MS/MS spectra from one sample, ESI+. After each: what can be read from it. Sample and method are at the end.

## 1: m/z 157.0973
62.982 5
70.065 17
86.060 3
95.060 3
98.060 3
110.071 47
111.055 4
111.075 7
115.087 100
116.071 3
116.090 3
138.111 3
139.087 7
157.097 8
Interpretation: C7H13N2O2+; most likely C7H12N2O2 as [M+H]+. No structure assigned. (p = 0.71). Eluted at 33 s.
Peak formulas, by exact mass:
m/z 70.065 C4H8N+
m/z 115.087 C5H11N2O+
m/z 139.087 C7H11N2O+
m/z 157.097 precursor
Chance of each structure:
CC(=O)NC1CCCNC1=O as [M+H]+, p=0.18
N-Alpha-Acetyl-Ornithine, CC(=O)NC(CCCN)C(=O)O as [M+H-H2O]+, p=0.06
something else, p=0.76

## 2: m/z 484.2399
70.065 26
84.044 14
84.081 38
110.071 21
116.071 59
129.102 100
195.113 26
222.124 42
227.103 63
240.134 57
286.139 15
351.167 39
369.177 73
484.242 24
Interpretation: C21H34N5O8+; most likely C21H33N5O8 as [M+H]+. No structure assigned. (p = 0.86). Eluted at 42 s.
Peak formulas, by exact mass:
m/z 70.065 C4H8N+
m/z 84.044 C4H6NO+
m/z 84.081 C5H10N+
m/z 110.071 C5H8N3+
m/z 116.071 C5H10NO2+
m/z 129.102 C6H13N2O+
m/z 195.113 C10H15N2O2+
m/z 222.124 C11H16N3O2+
m/z 227.103 C10H15N2O4+
m/z 240.134 C11H18N3O3+
m/z 286.139 C12H20N3O5+
m/z 351.167 C16H23N4O5+
m/z 369.177 C16H25N4O6+
m/z 484.242 precursor
Chance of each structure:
NCCCCC(NC(=O)C1CCC(=O)N1)C(=O)NC(CCC(=O)O)C(=O)N1CCCC1C(=O)O as [M+H]+ (in silico), p=0.07
NCCCCC(NC(=O)C(N)CCC(=O)O)C(=O)NC(CCC(=O)O)C(=O)N1CCCC1C(=O)O as [M+H-H2O]+ (in silico), p=0.05
something else, p=0.88

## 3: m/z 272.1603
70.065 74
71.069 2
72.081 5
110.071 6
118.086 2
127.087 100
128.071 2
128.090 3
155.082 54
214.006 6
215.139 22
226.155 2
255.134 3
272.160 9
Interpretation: [M+H]+ of C12H21N3O4; a weak lead is Gly-Pro-Val, CC(C)C(NC(=O)C1CCCN1C(=O)CN)C(=O)O or something close to it. (p = 0.68). Eluted at 37 s.
Peak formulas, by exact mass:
m/z 70.065 C4H8N+
m/z 72.081 C4H10N+
m/z 110.071 C5H8N3+
m/z 127.087 C6H11N2O+
m/z 155.082 C7H11N2O2+
m/z 215.139 C10H19N2O3+
m/z 272.160 precursor
Chance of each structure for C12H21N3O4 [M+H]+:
Gly-Pro-Val, CC(C)C(NC(=O)C1CCCN1C(=O)CN)C(=O)O, p=0.68
something else, p=0.32

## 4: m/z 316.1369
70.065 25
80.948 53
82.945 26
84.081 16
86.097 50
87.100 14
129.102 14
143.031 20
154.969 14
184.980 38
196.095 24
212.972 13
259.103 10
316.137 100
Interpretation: Ion formula probably C12H23NNaO7+. Eluted at 32 s.

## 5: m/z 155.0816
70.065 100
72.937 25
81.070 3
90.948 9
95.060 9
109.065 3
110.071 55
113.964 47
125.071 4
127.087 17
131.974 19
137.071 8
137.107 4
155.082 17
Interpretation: [M+H]+ of C7H10N2O2; a weak lead is Cyclo-prolylglycine, O=C1NCC(=O)N2CCCC12 or something close to it. Eluted at 38 s.

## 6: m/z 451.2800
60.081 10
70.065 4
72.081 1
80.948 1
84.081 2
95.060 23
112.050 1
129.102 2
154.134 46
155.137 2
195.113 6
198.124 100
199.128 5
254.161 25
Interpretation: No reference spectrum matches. Formula: undetermined. By mass alone: 154.134 C8H16N3+, 95.060 C5H7N2+, 60.081 C3H10N+. Eluted at 35 s.

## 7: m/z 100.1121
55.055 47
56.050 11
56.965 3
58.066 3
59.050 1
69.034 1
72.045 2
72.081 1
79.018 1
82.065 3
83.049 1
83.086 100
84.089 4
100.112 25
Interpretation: Likely Cyclohexylamine, NC1CCCCC1 (C6H13N, [M+H]+). Likely class: Organonitrogen compounds. (p = 0.80). Eluted at 37 s.
Peak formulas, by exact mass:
m/z 55.055 C4H7+
m/z 56.050 C3H6N+
m/z 83.086 C6H11+
m/z 100.112 precursor
Chance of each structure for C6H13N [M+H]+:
Cyclohexylamine, NC1CCCCC1, p=0.80
something else, p=0.20

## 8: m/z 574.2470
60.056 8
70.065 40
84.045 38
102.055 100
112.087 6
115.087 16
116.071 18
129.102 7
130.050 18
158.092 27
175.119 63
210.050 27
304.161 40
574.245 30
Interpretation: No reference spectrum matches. Formula: undetermined. By mass alone: 158.092 C6H12N3O2+, 130.050 C5H8NO3+, 129.102 C6H13N2O+, 116.071 C5H10NO2+, 115.087 C5H11N2O+, 112.087 C5H10N3+, 102.055 C4H8NO2+, 84.045 C4H6NO+, 70.065 C4H8N+. Often a marker: 84.045 (glutamate or glutamine fragment), 70.065 (proline immonium); isomers are possible. Eluted at 47 s.

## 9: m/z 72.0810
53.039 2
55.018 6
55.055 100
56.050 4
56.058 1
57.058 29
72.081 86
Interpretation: Ion formula probably C4H10N+. (p = 0.87). Eluted at 47 s.
Peak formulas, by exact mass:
m/z 55.055 C4H7+
m/z 72.081 precursor

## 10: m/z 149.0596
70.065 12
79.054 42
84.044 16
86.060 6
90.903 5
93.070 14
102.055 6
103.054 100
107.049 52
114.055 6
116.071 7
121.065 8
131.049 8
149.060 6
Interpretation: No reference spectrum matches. Formula: undetermined. Mass differences fit C2H2O to 107.049, CH2O2 to 103.054. By mass alone: 121.065 C8H9O+, 107.049 C7H7O+, 103.054 C8H7+, 93.070 C7H9+, 86.060 C4H8NO+, 79.054 C6H7+, 70.065 C4H8N+. Eluted at 41 s.

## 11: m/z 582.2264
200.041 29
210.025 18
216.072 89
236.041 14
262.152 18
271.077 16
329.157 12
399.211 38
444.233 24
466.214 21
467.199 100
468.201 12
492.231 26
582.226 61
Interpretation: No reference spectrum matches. Formula candidates: C30H36N3O7S+ (score 0.26, explains 90%). Eluted at 38 s.

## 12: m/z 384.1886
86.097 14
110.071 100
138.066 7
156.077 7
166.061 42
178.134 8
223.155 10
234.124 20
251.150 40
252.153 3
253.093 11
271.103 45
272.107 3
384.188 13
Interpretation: [M+H]+ of C16H25N5O6; a weak lead is CCC(C)C(N)C(=O)NC(Cc1cnc[nH]1)C(=O)NC(CC(=O)O)C(=O)O or something close to it. Likely class: Polypeptides. (p = 0.52). Eluted at 38 s.
Peak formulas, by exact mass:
m/z 86.097 C5H12N+
m/z 110.071 C5H8N3+
m/z 138.066 C6H8N3O+
m/z 156.077 C6H10N3O2+
m/z 166.061 C7H8N3O2+
m/z 178.134 C10H16N3+
m/z 223.155 C11H19N4O+
m/z 234.124 C12H16N3O2+
m/z 251.150 C12H19N4O2+
m/z 253.093 C10H13N4O4+
m/z 271.103 C10H15N4O5+
m/z 384.188 precursor
Chance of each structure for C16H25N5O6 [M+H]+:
CCC(C)C(N)C(=O)NC(Cc1cnc[nH]1)C(=O)NC(CC(=O)O)C(=O)O, p=0.11
CC(C)CC(N)C(=O)NC(Cc1cnc[nH]1)C(=O)NC(CC(=O)O)C(=O)O, p=0.03
something else, p=0.86

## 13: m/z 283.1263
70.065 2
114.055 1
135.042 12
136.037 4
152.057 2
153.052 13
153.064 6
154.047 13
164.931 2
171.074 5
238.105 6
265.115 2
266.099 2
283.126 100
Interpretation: Likely CC(=CC(=O)N(O)CCCC(N)C(=O)O)CCO (C11H20N2O5, [M+Na]+). Likely class: Carboxylic acids and derivatives. (p = 0.71). Eluted at 33 s.
Peak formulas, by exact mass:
m/z 70.065 C4H8N+
m/z 114.055 C5H8NO2+
m/z 135.042 C6H8NaO2+
m/z 136.037 C5H7NNaO2+
m/z 153.052 C6H10NaO3+
m/z 153.064 C5H10N2NaO2+
m/z 154.047 C5H9NNaO3+
m/z 171.074 C5H12N2NaO3+
m/z 238.105 C10H17NNaO4+
m/z 265.115 C11H18N2NaO4+
m/z 266.099 C11H17NNaO5+
m/z 283.126 precursor
Chance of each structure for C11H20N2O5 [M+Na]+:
CC(=CC(=O)N(O)CCCC(N)C(=O)O)CCO, p=0.71
something else, p=0.29

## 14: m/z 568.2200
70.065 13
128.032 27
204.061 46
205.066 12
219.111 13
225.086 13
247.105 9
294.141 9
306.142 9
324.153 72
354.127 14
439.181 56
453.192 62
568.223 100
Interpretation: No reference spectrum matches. Formula: undetermined. By mass alone: 70.065 C4H8N+. Often a marker: 70.065 (proline immonium); isomers are possible. Eluted at 47 s.

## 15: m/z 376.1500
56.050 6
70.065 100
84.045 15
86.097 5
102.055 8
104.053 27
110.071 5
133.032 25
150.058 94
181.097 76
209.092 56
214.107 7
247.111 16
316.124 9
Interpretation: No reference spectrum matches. Formula: undetermined. By mass alone: 102.055 C4H8NO2+, 84.045 C4H6NO+, 70.065 C4H8N+, 56.050 C3H6N+. Often a marker: 70.065 (proline immonium); isomers are possible. Eluted at 44 s.

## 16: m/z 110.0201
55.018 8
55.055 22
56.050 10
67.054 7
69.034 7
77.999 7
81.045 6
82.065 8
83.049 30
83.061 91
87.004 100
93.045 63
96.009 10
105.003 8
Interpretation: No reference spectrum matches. Formula: undetermined. By mass alone: 55.018 C3H3O+. Eluted at 39 s.

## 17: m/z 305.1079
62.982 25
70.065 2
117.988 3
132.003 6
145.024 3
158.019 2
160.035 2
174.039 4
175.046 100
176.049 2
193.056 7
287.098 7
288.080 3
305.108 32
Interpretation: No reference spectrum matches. Formula candidates: C12H22N2O3PS+ (score 0.43, explains 69%). Eluted at 34 s.

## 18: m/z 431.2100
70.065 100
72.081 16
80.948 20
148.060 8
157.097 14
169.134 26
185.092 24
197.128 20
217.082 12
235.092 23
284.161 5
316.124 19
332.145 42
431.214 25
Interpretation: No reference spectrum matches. Formula: undetermined. By mass alone: 169.134 C9H17N2O+, 157.097 C7H13N2O2+, 72.081 C4H10N+, 70.065 C4H8N+. Often a marker: 70.065 (proline immonium); isomers are possible. Eluted at 40 s.

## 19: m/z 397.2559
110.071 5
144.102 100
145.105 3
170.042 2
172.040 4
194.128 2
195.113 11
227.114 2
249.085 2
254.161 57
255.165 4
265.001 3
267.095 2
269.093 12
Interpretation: Ion formula probably C18H33N6O4+. (p = 0.68). Eluted at 50 s.
Peak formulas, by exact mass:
m/z 110.071 C5H8N3+
m/z 144.102 C7H14NO2+
m/z 195.113 C10H15N2O2+
m/z 254.161 C11H20N5O2+

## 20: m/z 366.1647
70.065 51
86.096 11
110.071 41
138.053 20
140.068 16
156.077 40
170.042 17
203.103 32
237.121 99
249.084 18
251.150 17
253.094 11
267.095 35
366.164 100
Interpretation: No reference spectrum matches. Formula candidates: C17H24N3O6+ (score 0.14, explains 71%). By mass alone: 156.077 C6H10N3O2+, 110.071 C5H8N3+, 86.096 C5H12N+, 70.065 C4H8N+. Often a marker: 110.071 (histidine immonium), 70.065 (proline immonium); isomers are possible. Eluted at 42 s.

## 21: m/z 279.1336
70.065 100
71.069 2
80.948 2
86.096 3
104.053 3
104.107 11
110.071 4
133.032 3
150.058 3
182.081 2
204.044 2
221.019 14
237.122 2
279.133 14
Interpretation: [M+H]+ of C14H18N2O4; probably prolyltyrosine, O=C(O)C(Cc1ccc(O)cc1)NC(=O)C1CCCN1 or a near isomer. (p = 0.77). Eluted at 41 s.
Peak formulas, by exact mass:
m/z 70.065 C4H8N+
m/z 104.107 C5H14NO+
m/z 279.133 precursor
Chance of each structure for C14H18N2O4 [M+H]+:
prolyltyrosine, O=C(O)C(Cc1ccc(O)cc1)NC(=O)C1CCCN1, p=0.77
something else, p=0.23

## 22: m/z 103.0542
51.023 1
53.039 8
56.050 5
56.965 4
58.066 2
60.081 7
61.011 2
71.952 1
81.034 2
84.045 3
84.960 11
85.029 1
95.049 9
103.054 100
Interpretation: Ion formula C8H7+; adduct and structure open. Eluted at 47 s.

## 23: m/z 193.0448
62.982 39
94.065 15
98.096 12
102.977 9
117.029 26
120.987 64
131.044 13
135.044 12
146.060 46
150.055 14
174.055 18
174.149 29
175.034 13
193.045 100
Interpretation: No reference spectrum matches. Formula: undetermined. Mass differences fit H2O to 175.034. By mass alone: 94.065 C6H8N+. Eluted at 40 s.

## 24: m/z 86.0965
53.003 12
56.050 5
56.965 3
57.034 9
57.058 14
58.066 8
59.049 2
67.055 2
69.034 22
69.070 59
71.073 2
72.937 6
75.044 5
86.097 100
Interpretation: C5H12N+; most likely C5H11N as [M+H]+. No structure assigned. (p = 0.79). Eluted at 46 s.
Peak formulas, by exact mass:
m/z 56.050 C3H6N+
m/z 58.066 C3H8N+
m/z 69.070 C5H9+
m/z 86.097 precursor
Chance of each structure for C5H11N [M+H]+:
Piperidine, C1CCNCC1, p=0.08
pentan-2-imine, CCCC(C)=N, p=0.04
2-Methylpyrrolidine, CC1CCCN1, p=0.03
something else, p=0.85

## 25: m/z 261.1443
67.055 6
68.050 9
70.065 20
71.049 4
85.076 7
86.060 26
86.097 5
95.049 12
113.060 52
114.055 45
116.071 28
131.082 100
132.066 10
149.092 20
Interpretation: Likely CC(=CC(=O)N(O)CCCC(N)C(=O)O)CCO (C11H20N2O5, [M+H]+). Likely class: Carboxylic acids and derivatives. (p = 0.78). Eluted at 33 s.
Peak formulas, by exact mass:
m/z 67.055 C5H7+
m/z 68.050 C4H6N+
m/z 70.065 C4H8N+
m/z 71.049 C4H7O+
m/z 85.076 C4H9N2+
m/z 86.060 C4H8NO+
m/z 86.097 C5H12N+
m/z 95.049 C6H7O+
m/z 113.060 C6H9O2+ (piece *C(=O)C=C(C)CCO)
m/z 114.055 C5H8NO2+
m/z 116.071 C5H10NO2+ (piece *CCCC(N)C(=O)O)
m/z 131.082 C5H11N2O2+
m/z 132.066 C5H10NO3+
m/z 149.092 C5H13N2O3+ (piece *N(O)CCCC(N)C(=O)O)
Chance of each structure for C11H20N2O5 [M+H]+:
CC(=CC(=O)N(O)CCCC(N)C(=O)O)CCO, p=0.78
something else, p=0.22

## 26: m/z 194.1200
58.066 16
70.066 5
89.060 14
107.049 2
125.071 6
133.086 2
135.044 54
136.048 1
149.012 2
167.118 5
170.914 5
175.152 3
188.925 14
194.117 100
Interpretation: C11H16NO2+; most likely C11H15NO2 as [M+H]+. No structure assigned. (p = 0.86). Eluted at 50 s.
Peak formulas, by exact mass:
m/z 58.066 C3H8N+
m/z 70.066 C4H8N+
m/z 135.044 C8H7O2+
m/z 194.117 precursor
Chance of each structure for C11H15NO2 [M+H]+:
Butyl 4-aminobenzoate, CCCCOC(=O)c1ccc(N)cc1, p=0.16
pentyl pyridine-4-carboxylate, CCCCCOC(=O)c1ccncc1, p=0.07
something else, p=0.77

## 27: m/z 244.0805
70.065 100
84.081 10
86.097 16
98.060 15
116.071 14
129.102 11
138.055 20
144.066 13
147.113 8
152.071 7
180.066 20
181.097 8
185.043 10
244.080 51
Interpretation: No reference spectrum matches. Formula candidates: C10H14NO6+ (score 0.80, explains 73%). If right, neutral C10H13NO6, [M+H]+. Under C10H14NO6+: main product ions: 180.066 C9H10NO3+, 152.071 C8H10NO2+, 144.066 C6H10NO3+, 138.055 C7H8NO2+, 116.071 C5H10NO2+, 98.060 C5H8NO+, 84.081 C5H10N+, 70.065 C4H8N+. Mass differences fit CH2O2 + H2O to 180.066. Eluted at 44 s.

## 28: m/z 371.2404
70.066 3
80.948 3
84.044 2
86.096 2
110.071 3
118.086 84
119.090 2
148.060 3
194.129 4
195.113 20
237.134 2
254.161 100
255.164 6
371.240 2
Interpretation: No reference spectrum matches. Formula: undetermined. By mass alone: 118.086 C5H12NO2+. Eluted at 51 s.

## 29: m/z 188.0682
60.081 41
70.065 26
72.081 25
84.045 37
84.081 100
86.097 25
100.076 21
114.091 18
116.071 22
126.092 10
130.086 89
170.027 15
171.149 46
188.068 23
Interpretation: Ion formula probably C9H11NNaO2+. Another ion of the same compound would help confirm this. Eluted at 43 s.

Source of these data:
Species: Escherichia coli
Acquired on: Q Exactive
Preparation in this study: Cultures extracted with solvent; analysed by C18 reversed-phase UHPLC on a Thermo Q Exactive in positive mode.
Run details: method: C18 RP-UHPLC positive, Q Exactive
Dataset: cheese cultures - Jan 2018
